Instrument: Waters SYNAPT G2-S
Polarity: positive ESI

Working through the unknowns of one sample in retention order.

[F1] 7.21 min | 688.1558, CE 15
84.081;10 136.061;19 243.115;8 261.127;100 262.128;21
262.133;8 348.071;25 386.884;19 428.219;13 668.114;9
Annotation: [M+H]+ of C21H35N7O13P2S; best candidate, uncertain: 3'-Dephosphocoenzyme A, CC(C)(COP(=O)(O)OP(=O)(O)OCC1OC(n2cnc3c(N)ncnc32)C(O)C1O)C(O)C(=O)NCCC(=O)NCCS. The spectrum may be mixed.
Fragment ions: m/z 84.081 C5H10N+
Chance of each structure for C21H35N7O13P2S [M+H]+: 62% 3'-Dephosphocoenzyme A, CC(C)(COP(=O)(O)OP(=O)(O)OCC1OC(n2cnc3c(N)ncnc32)C(O)C1O)C(O)C(=O)NCCC(=O)NCCS | 38% none of these

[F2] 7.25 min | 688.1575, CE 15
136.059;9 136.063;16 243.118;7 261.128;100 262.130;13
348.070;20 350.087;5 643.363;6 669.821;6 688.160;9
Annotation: [M+H]+ of C21H35N7O13P2S; best candidate, uncertain: 3'-Dephosphocoenzyme A, CC(C)(COP(=O)(O)OP(=O)(O)OCC1OC(n2cnc3c(N)ncnc32)C(O)C1O)C(O)C(=O)NCCC(=O)NCCS. The spectrum may be mixed.
Chance of each structure for C21H35N7O13P2S [M+H]+: 62% 3'-Dephosphocoenzyme A, CC(C)(COP(=O)(O)OP(=O)(O)OCC1OC(n2cnc3c(N)ncnc32)C(O)C1O)C(O)C(=O)NCCC(=O)NCCS | 38% none of these

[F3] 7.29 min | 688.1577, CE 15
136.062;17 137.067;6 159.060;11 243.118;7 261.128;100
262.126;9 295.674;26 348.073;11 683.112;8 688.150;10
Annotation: [M+H]+ of C21H35N7O13P2S; best candidate, uncertain: 3'-Dephosphocoenzyme A, CC(C)(COP(=O)(O)OP(=O)(O)OCC1OC(n2cnc3c(N)ncnc32)C(O)C1O)C(O)C(=O)NCCC(=O)NCCS. The spectrum may be mixed.
Fragment ions: m/z 688.150 precursor | m/z 159.060 C6H11N2OS+
Chance of each structure for C21H35N7O13P2S [M+H]+: 69% 3'-Dephosphocoenzyme A, CC(C)(COP(=O)(O)OP(=O)(O)OCC1OC(n2cnc3c(N)ncnc32)C(O)C1O)C(O)C(=O)NCCC(=O)NCCS | 31% none of these

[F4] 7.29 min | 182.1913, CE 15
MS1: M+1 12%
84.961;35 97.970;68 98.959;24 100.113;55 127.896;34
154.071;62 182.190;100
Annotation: The ion is C12H24N+. This scan alone may not settle the call.

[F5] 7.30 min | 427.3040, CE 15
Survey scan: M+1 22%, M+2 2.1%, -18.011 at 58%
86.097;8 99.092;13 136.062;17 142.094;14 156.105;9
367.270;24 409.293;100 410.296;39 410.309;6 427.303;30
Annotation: Tentatively leupeptin, CC(=O)NC(CC(C)C)C(=O)NC(CC(C)C)C(=O)NC(C=O)CCCNC(=N)N or a related isomer (C20H38N6O4, [M+H]+). Class: Carboxylic acids and derivatives.
Fragment ions: m/z 427.303 precursor | m/z 409.293 C20H37N6O3+ (loss of H2O) | m/z 367.270 C19H35N4O3+ (loss of CH4N2O) | m/z 136.062 C5H6N5+ | m/z 99.092 C5H11N2+ | m/z 86.097 C5H12N+
Chance of each structure for C20H38N6O4 [M+H]+: 56% leupeptin, CC(=O)NC(CC(C)C)C(=O)NC(CC(C)C)C(=O)NC(C=O)CCCNC(=N)N | 5% Acetyl-leucyl-isoleucyl-argininal, CCC(C)C(NC(=O)C(CC(C)C)NC(C)=O)C(=O)NC(C=O)CCCNC(=N)N | 3% CCC(C)C(NC(C)=O)C(=O)NC(CC(C)C)C(=O)NC(C=O)CCCN=C(N)N | 3% CCCCC(NC(C)=O)C(=O)NC(CCCC)C(=O)NC(C=O)CCCNC(=N)N | 33% none of these

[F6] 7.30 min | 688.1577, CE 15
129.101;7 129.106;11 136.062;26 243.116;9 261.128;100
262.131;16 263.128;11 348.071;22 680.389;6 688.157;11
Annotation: [M+H]+ of C21H35N7O13P2S; best candidate, uncertain: 3'-Dephosphocoenzyme A, CC(C)(COP(=O)(O)OP(=O)(O)OCC1OC(n2cnc3c(N)ncnc32)C(O)C1O)C(O)C(=O)NCCC(=O)NCCS. Class: Purine nucleotides. The spectrum may be mixed.
Chance of each structure for C21H35N7O13P2S [M+H]+: 62% 3'-Dephosphocoenzyme A, CC(C)(COP(=O)(O)OP(=O)(O)OCC1OC(n2cnc3c(N)ncnc32)C(O)C1O)C(O)C(=O)NCCC(=O)NCCS | 38% none of these

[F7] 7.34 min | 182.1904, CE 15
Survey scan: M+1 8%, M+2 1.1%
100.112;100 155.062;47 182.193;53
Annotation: The ion is C12H24N+. This scan alone may not settle the call.
Fragment ions: m/z 100.112 C6H14N+ (loss of C6H10)

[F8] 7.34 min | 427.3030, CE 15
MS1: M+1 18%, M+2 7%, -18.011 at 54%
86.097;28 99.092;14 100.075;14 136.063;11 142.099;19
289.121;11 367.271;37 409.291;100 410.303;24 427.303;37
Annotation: [M+H]+ of C20H38N6O4; probably leupeptin, CC(=O)NC(CC(C)C)C(=O)NC(CC(C)C)C(=O)NC(C=O)CCCNC(=N)N or a near isomer. Class: Carboxylic acids and derivatives.
Fragment ions: m/z 427.303 precursor | m/z 409.291 C20H37N6O3+ (loss of H2O) | m/z 367.271 C19H35N4O3+ (loss of CH4N2O) | m/z 100.075 C5H10NO+ | m/z 99.092 C5H11N2+ | m/z 86.097 C5H12N+
Chance of each structure for C20H38N6O4 [M+H]+: 32% leupeptin, CC(=O)NC(CC(C)C)C(=O)NC(CC(C)C)C(=O)NC(C=O)CCCNC(=N)N | 10% Acetyl-leucyl-isoleucyl-argininal, CCC(C)C(NC(=O)C(CC(C)C)NC(C)=O)C(=O)NC(C=O)CCCNC(=N)N | 6% CCC(C)C(NC(C)=O)C(=O)NC(CC(C)C)C(=O)NC(C=O)CCCN=C(N)N | 4% CC(=O)NC(CC(C)C)C(=O)NC(=O)C(CC(C)C)NC(C=O)CCCN=C(N)N | 3% CCCCC(NC(C)=O)C(=O)NC(CCCC)C(=O)NC(C=O)CCCNC(=N)N | 45% none of these

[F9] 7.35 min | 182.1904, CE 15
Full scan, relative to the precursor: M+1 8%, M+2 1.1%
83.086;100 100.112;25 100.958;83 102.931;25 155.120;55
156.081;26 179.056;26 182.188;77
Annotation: Best ion formula, uncertain: C12H24N+. Some main peaks are unassigned, so the spectrum may be mixed.

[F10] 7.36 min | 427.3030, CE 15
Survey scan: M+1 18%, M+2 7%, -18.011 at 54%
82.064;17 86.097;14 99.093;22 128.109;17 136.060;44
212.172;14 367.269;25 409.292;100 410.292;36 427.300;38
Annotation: Tentatively leupeptin, CC(=O)NC(CC(C)C)C(=O)NC(CC(C)C)C(=O)NC(C=O)CCCNC(=N)N or a related isomer (C20H38N6O4, [M+H]+).
Fragment ions: m/z 427.300 precursor | m/z 409.292 C20H37N6O3+ (loss of H2O) | m/z 367.269 C19H35N4O3+ (loss of CH4N2O) | m/z 99.093 C5H11N2+ | m/z 86.097 C5H12N+ | m/z 82.064 C5H8N+
Chance of each structure for C20H38N6O4 [M+H]+: 56% leupeptin, CC(=O)NC(CC(C)C)C(=O)NC(CC(C)C)C(=O)NC(C=O)CCCNC(=N)N | 5% CCC(C)C(NC(C)=O)C(=O)NC(CC(C)C)C(=O)NC(C=O)CCCN=C(N)N | 5% Acetyl-leucyl-isoleucyl-argininal, CCC(C)C(NC(=O)C(CC(C)C)NC(C)=O)C(=O)NC(C=O)CCCNC(=N)N | 4% CC(=O)NC(CC(C)C)C(=O)NC(=O)C(CC(C)C)NC(C=O)CCCN=C(N)N | 30% none of these

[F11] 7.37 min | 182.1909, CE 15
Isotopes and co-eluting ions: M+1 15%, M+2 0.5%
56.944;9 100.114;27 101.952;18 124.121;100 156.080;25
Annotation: Best ion formula, uncertain: C12H24N+. This scan alone may not settle the call. Some main peaks are unassigned, so the spectrum may be mixed.

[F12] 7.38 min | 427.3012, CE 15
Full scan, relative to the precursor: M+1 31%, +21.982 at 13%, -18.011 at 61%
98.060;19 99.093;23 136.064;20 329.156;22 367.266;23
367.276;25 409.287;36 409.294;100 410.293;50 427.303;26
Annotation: Tentatively leupeptin, CC(=O)NC(CC(C)C)C(=O)NC(CC(C)C)C(=O)NC(C=O)CCCNC(=N)N or a related isomer (C20H38N6O4, [M+H]+).
Fragment ions: m/z 427.303 precursor | m/z 409.294 C20H37N6O3+ (loss of H2O) | m/z 409.287 C20H37N6O3+ (loss of H2O) | m/z 367.276 C18H35N6O2+ (loss of C2H4O2) | m/z 367.266 C19H35N4O3+ (loss of CH4N2O) | m/z 99.093 C5H11N2+ | m/z 98.060 C5H8NO+
Chance of each structure for C20H38N6O4 [M+H]+: 62% leupeptin, CC(=O)NC(CC(C)C)C(=O)NC(CC(C)C)C(=O)NC(C=O)CCCNC(=N)N | 38% none of these

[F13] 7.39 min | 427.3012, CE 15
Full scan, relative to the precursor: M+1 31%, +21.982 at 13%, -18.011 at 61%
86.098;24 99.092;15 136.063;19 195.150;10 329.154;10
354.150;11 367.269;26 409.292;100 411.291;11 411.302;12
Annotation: Tentatively leupeptin, CC(=O)NC(CC(C)C)C(=O)NC(CC(C)C)C(=O)NC(C=O)CCCNC(=N)N or a related isomer (C20H38N6O4, [M+H]+).
Fragment ions: m/z 409.292 C20H37N6O3+ (loss of H2O) | m/z 367.269 C19H35N4O3+ (loss of CH4N2O) | m/z 195.150 C11H19N2O+ | m/z 99.092 C5H11N2+
Chance of each structure for C20H38N6O4 [M+H]+: 56% leupeptin, CC(=O)NC(CC(C)C)C(=O)NC(CC(C)C)C(=O)NC(C=O)CCCNC(=N)N | 8% Acetyl-leucyl-isoleucyl-argininal, CCC(C)C(NC(=O)C(CC(C)C)NC(C)=O)C(=O)NC(C=O)CCCNC(=N)N | 4% CCC(C)C(NC(C)=O)C(=O)NC(CC(C)C)C(=O)NC(C=O)CCCN=C(N)N | 4% CCCCC(NC(C)=O)C(=O)NC(CCCC)C(=O)NC(C=O)CCCNC(=N)N | 3% CC(=O)NC(CC(C)C)C(=O)NC(=O)C(CC(C)C)NC(C=O)CCCN=C(N)N | 25% none of these

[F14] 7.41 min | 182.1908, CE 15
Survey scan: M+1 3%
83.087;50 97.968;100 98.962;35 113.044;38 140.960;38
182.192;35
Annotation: Best ion formula, uncertain: C12H24N+. This scan alone may not settle the call. Some main peaks are unassigned, so the spectrum may be mixed.

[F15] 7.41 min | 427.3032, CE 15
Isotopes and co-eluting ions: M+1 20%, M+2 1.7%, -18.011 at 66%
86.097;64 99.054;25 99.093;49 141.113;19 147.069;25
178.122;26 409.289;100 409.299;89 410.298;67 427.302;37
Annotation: Tentatively leupeptin, CC(=O)NC(CC(C)C)C(=O)NC(CC(C)C)C(=O)NC(C=O)CCCNC(=N)N or a related isomer (C20H38N6O4, [M+H]+).
Fragment ions: m/z 427.302 precursor | m/z 409.289 C20H37N6O3+ (loss of H2O) | m/z 178.122 C11H16NO+ | m/z 141.113 C6H13N4+ | m/z 99.093 C5H11N2+ | m/z 99.054 C4H7N2O+ | m/z 86.097 C5H12N+
Chance of each structure for C20H38N6O4 [M+H]+: 56% leupeptin, CC(=O)NC(CC(C)C)C(=O)NC(CC(C)C)C(=O)NC(C=O)CCCNC(=N)N | 5% Acetyl-leucyl-isoleucyl-argininal, CCC(C)C(NC(=O)C(CC(C)C)NC(C)=O)C(=O)NC(C=O)CCCNC(=N)N | 39% none of these

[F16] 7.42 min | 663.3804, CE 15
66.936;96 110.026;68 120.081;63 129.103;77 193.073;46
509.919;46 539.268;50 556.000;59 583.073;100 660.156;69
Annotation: No confident match or formula. The spectrum may be mixed.

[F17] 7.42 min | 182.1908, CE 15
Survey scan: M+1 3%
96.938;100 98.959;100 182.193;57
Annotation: Best ion formula, uncertain: C12H24N+. This scan alone may not settle the call.

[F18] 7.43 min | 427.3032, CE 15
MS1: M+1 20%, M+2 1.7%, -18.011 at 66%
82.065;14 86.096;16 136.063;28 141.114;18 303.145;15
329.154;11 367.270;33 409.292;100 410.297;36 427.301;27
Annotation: Tentatively leupeptin, CC(=O)NC(CC(C)C)C(=O)NC(CC(C)C)C(=O)NC(C=O)CCCNC(=N)N or a related isomer (C20H38N6O4, [M+H]+).
Fragment ions: m/z 427.301 precursor | m/z 409.292 C20H37N6O3+ (loss of H2O) | m/z 367.270 C19H35N4O3+ (loss of CH4N2O) | m/z 141.114 C6H13N4+ | m/z 86.096 C5H12N+ | m/z 82.065 C5H8N+
Chance of each structure for C20H38N6O4 [M+H]+: 56% leupeptin, CC(=O)NC(CC(C)C)C(=O)NC(CC(C)C)C(=O)NC(C=O)CCCNC(=N)N | 8% Acetyl-leucyl-isoleucyl-argininal, CCC(C)C(NC(=O)C(CC(C)C)NC(C)=O)C(=O)NC(C=O)CCCNC(=N)N | 5% CCC(C)C(NC(C)=O)C(=O)NC(CC(C)C)C(=O)NC(C=O)CCCN=C(N)N | 3% CC(=O)NC(CC(C)C)C(=O)NC(=O)C(CC(C)C)NC(C=O)CCCN=C(N)N | 28% none of these

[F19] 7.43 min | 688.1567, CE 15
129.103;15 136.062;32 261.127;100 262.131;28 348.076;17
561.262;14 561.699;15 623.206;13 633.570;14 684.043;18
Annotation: [M+H]+ of C21H35N7O13P2S; best candidate, uncertain: 3'-Dephosphocoenzyme A, CC(C)(COP(=O)(O)OP(=O)(O)OCC1OC(n2cnc3c(N)ncnc32)C(O)C1O)C(O)C(=O)NCCC(=O)NCCS. The spectrum may be mixed.
Chance of each structure for C21H35N7O13P2S [M+H]+: 70% 3'-Dephosphocoenzyme A, CC(C)(COP(=O)(O)OP(=O)(O)OCC1OC(n2cnc3c(N)ncnc32)C(O)C1O)C(O)C(=O)NCCC(=O)NCCS | 30% none of these

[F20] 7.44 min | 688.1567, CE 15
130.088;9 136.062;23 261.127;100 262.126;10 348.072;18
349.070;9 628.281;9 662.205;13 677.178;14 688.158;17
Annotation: [M+H]+ of C21H35N7O13P2S; best candidate, uncertain: 3'-Dephosphocoenzyme A, CC(C)(COP(=O)(O)OP(=O)(O)OCC1OC(n2cnc3c(N)ncnc32)C(O)C1O)C(O)C(=O)NCCC(=O)NCCS. The spectrum may be mixed.
Chance of each structure for C21H35N7O13P2S [M+H]+: 62% 3'-Dephosphocoenzyme A, CC(C)(COP(=O)(O)OP(=O)(O)OCC1OC(n2cnc3c(N)ncnc32)C(O)C1O)C(O)C(=O)NCCC(=O)NCCS | 38% none of these

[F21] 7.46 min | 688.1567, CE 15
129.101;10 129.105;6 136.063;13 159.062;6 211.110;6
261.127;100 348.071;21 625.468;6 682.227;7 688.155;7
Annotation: [M+H]+ of C21H35N7O13P2S; best candidate, uncertain: 3'-Dephosphocoenzyme A, CC(C)(COP(=O)(O)OP(=O)(O)OCC1OC(n2cnc3c(N)ncnc32)C(O)C1O)C(O)C(=O)NCCC(=O)NCCS. The spectrum may be mixed.
Chance of each structure for C21H35N7O13P2S [M+H]+: 62% 3'-Dephosphocoenzyme A, CC(C)(COP(=O)(O)OP(=O)(O)OCC1OC(n2cnc3c(N)ncnc32)C(O)C1O)C(O)C(=O)NCCC(=O)NCCS | 38% none of these

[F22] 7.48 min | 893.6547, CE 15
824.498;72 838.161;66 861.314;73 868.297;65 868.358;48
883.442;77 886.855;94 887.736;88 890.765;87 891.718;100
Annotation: Reads as multiply charged ion. This ion alone may not settle the call. The spectrum may be mixed.

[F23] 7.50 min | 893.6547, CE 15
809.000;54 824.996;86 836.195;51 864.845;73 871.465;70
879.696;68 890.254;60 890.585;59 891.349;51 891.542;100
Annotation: Reads as multiply charged ion. This ion alone may not settle the call. The spectrum may be mixed.

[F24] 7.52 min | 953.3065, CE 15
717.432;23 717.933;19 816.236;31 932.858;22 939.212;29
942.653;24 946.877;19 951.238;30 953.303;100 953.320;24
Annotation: Reads as multiply charged ion. This ion alone may not settle the call. The spectrum may be mixed.

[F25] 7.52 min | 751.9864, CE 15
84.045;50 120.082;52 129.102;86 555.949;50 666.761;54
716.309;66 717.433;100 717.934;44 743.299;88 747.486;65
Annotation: Unknown. The spectrum may be mixed.

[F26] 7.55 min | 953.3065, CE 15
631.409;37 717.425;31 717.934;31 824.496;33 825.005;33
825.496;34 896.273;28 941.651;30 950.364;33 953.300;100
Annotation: Reads as multiply charged ion. This ion alone may not settle the call. The spectrum may be mixed.

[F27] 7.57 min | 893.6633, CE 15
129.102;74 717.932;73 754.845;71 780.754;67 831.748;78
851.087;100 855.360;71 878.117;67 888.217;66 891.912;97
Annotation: Reads as multiply charged ion. This ion alone may not settle the call. The spectrum may be mixed.

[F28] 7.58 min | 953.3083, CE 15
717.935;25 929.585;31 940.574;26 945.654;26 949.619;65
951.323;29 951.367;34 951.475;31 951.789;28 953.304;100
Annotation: Reads as multiply charged ion. This ion alone may not settle the call. The spectrum may be mixed.

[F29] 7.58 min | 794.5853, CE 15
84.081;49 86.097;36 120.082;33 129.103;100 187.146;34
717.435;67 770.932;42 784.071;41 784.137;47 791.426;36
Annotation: Not annotated. The spectrum may be mixed.

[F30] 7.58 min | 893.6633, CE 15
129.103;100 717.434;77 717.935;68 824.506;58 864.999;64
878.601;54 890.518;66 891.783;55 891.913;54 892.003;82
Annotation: Reads as multiply charged ion. This ion alone may not settle the call. The spectrum may be mixed.
